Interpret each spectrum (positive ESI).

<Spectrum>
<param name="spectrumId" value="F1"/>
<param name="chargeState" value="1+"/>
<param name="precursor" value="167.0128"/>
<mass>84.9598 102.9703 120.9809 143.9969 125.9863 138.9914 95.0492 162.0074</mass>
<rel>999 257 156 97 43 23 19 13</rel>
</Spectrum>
Reads as inorganic or metal-containing ion. Estimated probability 0.80. tR 7.9 min.

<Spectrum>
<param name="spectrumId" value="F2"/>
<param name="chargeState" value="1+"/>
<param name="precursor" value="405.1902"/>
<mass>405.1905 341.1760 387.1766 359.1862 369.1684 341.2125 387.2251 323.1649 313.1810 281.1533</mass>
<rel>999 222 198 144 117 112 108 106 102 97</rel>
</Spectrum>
C22H29O7+; most likely C22H28O7 as [M+H]+. No structure assigned. Estimated probability 0.86. tR 7.9 min.
Annotated peaks: 405.1905 C22H29O7+ precursor; 359.1862 C21H27O5+; 341.1760 C21H25O4+; 323.1649 C21H23O3+; 313.1810 C20H25O3+; 281.1533 C19H21O2+

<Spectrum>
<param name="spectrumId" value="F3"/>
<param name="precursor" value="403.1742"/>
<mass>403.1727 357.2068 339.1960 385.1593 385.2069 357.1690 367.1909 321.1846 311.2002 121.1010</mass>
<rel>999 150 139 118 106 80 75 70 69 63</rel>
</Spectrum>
Losses from the precursor: CH2O2 to 357.1690. Small ions: 121.1010 C9H13+. tR 8.0 min.

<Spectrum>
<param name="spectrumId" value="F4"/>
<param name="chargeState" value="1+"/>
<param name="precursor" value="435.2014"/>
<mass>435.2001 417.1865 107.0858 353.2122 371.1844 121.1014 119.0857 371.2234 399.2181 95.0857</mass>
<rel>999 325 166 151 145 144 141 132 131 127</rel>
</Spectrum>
Best ion formula, uncertain: C23H31O8+. Estimated probability 0.89. tR 8.0 min.
Annotated peaks: 435.2001 C23H31O8+ precursor; 371.1844 C22H27O5+; 121.1014 C9H13+; 119.0857 C9H11+; 107.0858 C8H11+; 95.0857 C7H11+

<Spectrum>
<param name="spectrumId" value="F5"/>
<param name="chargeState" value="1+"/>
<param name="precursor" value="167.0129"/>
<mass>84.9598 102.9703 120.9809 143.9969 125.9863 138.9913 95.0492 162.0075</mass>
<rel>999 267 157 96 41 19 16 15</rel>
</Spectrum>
Reads as inorganic or metal-containing ion. Estimated probability 0.80. tR 8.0 min.

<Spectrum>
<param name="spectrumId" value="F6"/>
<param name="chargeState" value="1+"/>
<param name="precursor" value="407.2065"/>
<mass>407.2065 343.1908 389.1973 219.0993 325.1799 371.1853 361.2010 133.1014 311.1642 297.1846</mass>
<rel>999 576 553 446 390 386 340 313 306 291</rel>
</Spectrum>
C22H31O7+; most likely C22H30O7 as [M+H]+. No structure assigned. Estimated probability 0.83. tR 8.0 min.
Ranked candidates for C22H30O7 [M+H]+: COC1=C(C)C2(O)CC(=O)OC3CC4C(C)CC(O)C(=O)C4(C)C(C)(C1=O)C32C (0.07); Picrasin E, COC1=CC(C)C2CC3OC(=O)CC4(O)C(C)C5OCOC5C(C2(C)C1=O)C34C (0.04); not listed (0.89)
Annotated peaks: 407.2065 C22H31O7+ precursor; 389.1973 C22H29O6+; 371.1853 C22H27O5+; 361.2010 C21H29O5+; 343.1908 C21H27O4+; 325.1799 C21H25O3+; 311.1642 C20H23O3+; 297.1846 C20H25O2+; 133.1014 C10H13+

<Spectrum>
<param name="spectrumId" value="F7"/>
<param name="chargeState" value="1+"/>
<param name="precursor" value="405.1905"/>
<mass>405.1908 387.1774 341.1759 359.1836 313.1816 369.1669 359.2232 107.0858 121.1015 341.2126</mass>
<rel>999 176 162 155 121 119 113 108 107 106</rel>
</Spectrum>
C22H29O7+; most likely C22H28O7 as [M+H]+. No structure assigned. Estimated probability 0.86. tR 8.1 min.
Annotated peaks: 405.1908 C22H29O7+ precursor; 341.1759 C21H25O4+; 121.1015 C9H13+; 107.0858 C8H11+

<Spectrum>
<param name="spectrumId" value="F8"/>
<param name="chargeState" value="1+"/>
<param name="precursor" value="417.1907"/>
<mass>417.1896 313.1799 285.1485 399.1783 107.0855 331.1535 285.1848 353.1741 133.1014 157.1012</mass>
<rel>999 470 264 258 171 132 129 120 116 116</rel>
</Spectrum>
Ion formula C23H29O7+; adduct and structure open. This scan alone may not settle the call. Estimated probability 0.91. tR 8.1 min.
Annotated peaks: 417.1896 C23H29O7+ precursor; 353.1741 C22H25O4+; 331.1535 C19H23O5+; 313.1799 C20H25O3+; 285.1848 C19H25O2+; 285.1485 C18H21O3+; 157.1012 C12H13+; 133.1014 C10H13+; 107.0855 C8H11+

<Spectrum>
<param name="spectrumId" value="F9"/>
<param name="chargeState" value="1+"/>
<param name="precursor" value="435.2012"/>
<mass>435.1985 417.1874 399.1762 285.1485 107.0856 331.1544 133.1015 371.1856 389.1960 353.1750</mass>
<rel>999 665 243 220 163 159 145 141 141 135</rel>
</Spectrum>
Losses from the precursor: CH2O2 to 389.1960, CH2O2 + H2O to 371.1856. Small ions: 133.1015 C10H13+, 107.0856 C8H11+. tR 8.1 min.

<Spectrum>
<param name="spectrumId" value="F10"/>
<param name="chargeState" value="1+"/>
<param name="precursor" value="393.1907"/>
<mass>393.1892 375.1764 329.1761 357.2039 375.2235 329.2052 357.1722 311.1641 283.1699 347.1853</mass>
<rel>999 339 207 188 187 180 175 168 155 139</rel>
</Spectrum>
C21H29O7+; most likely C21H28O7 as [M+H]+. No structure assigned. Estimated probability 0.74. tR 8.1 min.
Annotated peaks: 393.1892 C21H29O7+ precursor; 347.1853 C20H27O5+; 329.1761 C20H25O4+; 311.1641 C20H23O3+; 283.1699 C19H23O2+

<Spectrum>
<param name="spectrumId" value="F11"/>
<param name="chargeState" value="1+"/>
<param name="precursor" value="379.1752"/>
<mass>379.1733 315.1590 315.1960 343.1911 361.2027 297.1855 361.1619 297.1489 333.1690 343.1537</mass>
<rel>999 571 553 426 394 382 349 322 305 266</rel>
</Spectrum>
C20H27O7+; most likely C20H26O7 as [M+H]+. No structure assigned. Estimated probability 0.86. tR 8.1 min.
Annotated peaks: 379.1733 C20H27O7+ precursor; 343.1537 C20H23O5+; 333.1690 C19H25O5+; 315.1590 C19H23O4+; 297.1489 C19H21O3+

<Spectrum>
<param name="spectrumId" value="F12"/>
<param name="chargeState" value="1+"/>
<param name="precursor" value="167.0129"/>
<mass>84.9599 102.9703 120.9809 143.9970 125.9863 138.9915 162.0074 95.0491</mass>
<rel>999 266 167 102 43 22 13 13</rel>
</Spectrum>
Reads as inorganic or metal-containing ion. Estimated probability 0.80. tR 8.1 min.

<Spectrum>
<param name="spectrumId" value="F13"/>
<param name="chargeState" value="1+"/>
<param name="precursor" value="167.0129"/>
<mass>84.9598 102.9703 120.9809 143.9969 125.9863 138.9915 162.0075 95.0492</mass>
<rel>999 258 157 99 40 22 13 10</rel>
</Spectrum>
Reads as inorganic or metal-containing ion. Estimated probability 0.80. tR 8.2 min.

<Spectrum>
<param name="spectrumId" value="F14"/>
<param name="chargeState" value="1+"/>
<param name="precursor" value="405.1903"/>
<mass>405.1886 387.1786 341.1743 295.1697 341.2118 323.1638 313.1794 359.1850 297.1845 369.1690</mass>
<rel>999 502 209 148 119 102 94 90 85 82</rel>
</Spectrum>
Losses from the precursor: 2 H2O to 369.1690, CH2O2 to 359.1850, CH2O2 + H2O to 341.1743. tR 8.3 min.

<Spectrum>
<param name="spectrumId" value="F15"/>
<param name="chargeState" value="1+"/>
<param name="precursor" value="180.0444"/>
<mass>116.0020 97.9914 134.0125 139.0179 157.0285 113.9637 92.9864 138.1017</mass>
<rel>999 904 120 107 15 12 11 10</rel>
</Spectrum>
Reads as calcium adduct ion (CaC6H10N3O+). Estimated probability 0.90. tR 8.3 min.

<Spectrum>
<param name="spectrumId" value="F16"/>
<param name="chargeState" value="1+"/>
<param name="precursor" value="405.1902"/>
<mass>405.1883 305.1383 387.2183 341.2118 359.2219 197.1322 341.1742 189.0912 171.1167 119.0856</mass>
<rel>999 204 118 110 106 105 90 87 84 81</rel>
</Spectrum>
Losses from the precursor: CH2O2 + H2O to 341.1742. Small ions: 171.1167 C13H15+, 119.0856 C9H11+. tR 8.4 min.

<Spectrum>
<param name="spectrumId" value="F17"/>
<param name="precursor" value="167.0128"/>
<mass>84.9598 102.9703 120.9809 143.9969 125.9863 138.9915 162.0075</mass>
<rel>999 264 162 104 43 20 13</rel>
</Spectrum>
Reads as inorganic or metal-containing ion. Estimated probability 0.80. tR 8.4 min.

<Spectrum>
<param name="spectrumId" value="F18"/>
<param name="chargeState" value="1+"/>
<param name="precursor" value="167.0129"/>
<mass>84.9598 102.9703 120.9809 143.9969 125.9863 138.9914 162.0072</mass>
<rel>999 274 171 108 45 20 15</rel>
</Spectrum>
Reads as inorganic or metal-containing ion. Estimated probability 0.80. tR 8.5 min.

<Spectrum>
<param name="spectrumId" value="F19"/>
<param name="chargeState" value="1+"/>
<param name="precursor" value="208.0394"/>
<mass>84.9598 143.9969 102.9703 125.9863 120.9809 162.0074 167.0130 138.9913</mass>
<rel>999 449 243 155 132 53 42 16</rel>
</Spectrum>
Reads as calcium adduct ion (CaC7H10N3O2+). Estimated probability 0.80. tR 8.5 min.

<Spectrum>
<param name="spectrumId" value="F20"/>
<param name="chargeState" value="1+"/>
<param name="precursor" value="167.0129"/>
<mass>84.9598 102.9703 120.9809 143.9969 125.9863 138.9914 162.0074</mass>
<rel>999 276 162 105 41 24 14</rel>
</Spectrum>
Reads as inorganic or metal-containing ion. Estimated probability 0.80. tR 8.6 min.

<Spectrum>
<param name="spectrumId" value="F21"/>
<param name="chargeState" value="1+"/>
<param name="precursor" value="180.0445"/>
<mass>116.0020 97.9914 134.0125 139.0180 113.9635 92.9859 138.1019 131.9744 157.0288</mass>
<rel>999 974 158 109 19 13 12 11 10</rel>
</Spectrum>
Reads as calcium adduct ion (CaC6H10N3O+). Estimated probability 0.90. tR 8.6 min.

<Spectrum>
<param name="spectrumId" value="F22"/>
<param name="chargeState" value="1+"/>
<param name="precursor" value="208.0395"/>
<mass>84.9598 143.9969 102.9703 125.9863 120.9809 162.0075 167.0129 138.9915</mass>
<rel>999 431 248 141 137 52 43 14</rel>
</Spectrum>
Reads as calcium adduct ion (CaC7H10N3O2+). Estimated probability 0.80. tR 8.6 min.

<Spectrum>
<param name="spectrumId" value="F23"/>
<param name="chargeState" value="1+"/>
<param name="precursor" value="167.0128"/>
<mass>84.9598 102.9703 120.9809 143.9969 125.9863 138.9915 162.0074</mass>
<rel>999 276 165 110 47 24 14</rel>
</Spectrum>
Reads as inorganic or metal-containing ion. Estimated probability 0.80. tR 8.7 min.

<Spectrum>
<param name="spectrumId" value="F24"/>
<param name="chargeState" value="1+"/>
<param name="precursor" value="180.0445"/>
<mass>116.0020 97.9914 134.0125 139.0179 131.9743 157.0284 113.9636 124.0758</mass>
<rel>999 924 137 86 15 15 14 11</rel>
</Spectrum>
Reads as calcium adduct ion (CaC6H10N3O+). Estimated probability 0.90. tR 8.7 min.

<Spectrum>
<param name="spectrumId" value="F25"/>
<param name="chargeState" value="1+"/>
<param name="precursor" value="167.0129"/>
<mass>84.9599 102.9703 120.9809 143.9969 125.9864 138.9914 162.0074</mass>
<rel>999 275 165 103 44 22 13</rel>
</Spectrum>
Reads as inorganic or metal-containing ion. Estimated probability 0.80. tR 8.8 min.

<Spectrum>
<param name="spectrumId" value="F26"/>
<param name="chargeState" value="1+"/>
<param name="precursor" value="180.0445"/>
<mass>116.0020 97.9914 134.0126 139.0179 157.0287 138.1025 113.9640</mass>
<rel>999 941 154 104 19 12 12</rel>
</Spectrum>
Reads as calcium adduct ion (CaC6H10N3O+). Estimated probability 0.90. tR 8.8 min.

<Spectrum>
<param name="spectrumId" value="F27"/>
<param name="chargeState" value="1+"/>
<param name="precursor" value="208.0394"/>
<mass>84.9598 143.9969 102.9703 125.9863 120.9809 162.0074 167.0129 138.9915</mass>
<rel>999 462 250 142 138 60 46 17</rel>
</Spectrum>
Reads as calcium adduct ion (CaC7H10N3O2+). Estimated probability 0.80. tR 8.8 min.

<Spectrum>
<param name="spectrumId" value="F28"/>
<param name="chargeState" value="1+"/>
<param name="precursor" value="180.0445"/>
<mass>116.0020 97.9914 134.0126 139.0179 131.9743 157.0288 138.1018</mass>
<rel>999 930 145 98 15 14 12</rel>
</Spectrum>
Reads as calcium adduct ion (CaC6H10N3O+). Estimated probability 0.90. tR 8.9 min.

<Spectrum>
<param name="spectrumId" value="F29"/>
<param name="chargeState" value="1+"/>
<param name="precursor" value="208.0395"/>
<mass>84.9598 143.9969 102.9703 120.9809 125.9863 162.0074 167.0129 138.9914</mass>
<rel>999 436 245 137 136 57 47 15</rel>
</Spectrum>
Reads as calcium adduct ion (CaC7H10N3O2+). Estimated probability 0.80. tR 8.9 min.

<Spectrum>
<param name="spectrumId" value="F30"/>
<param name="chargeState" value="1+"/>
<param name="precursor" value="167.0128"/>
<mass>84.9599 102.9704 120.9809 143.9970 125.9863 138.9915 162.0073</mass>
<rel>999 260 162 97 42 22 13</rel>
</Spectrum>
Reads as inorganic or metal-containing ion. Estimated probability 0.80. tR 9.0 min.

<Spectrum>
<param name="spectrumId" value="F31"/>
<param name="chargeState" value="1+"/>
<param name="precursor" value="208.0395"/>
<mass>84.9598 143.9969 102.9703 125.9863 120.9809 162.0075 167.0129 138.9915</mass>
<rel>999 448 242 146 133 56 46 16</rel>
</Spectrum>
Reads as calcium adduct ion (CaC7H10N3O2+). Estimated probability 0.80. tR 9.0 min.

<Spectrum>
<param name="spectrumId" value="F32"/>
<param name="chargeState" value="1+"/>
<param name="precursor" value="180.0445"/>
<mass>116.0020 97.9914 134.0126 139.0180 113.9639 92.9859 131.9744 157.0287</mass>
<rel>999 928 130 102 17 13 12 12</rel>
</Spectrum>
Reads as calcium adduct ion (CaC6H10N3O+). Estimated probability 0.90. tR 9.0 min.

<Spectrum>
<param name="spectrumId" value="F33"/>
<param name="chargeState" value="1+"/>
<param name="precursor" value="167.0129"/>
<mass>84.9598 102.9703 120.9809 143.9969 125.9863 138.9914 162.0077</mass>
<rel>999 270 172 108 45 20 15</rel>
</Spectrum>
Reads as inorganic or metal-containing ion. Estimated probability 0.80. tR 9.0 min.

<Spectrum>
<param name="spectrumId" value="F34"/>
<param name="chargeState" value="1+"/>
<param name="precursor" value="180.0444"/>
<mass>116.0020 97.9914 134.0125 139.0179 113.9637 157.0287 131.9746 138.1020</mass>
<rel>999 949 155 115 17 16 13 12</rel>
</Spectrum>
Reads as calcium adduct ion (CaC6H10N3O+). Estimated probability 0.90. tR 9.1 min.

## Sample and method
Source given for the study: environmental samples
MS platform: Q Exactive
Method: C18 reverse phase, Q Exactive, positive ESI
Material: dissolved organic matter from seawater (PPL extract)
Extract: solid phase extraction (PPL), methanol
Project: Lab ETNP 2017 and 2018
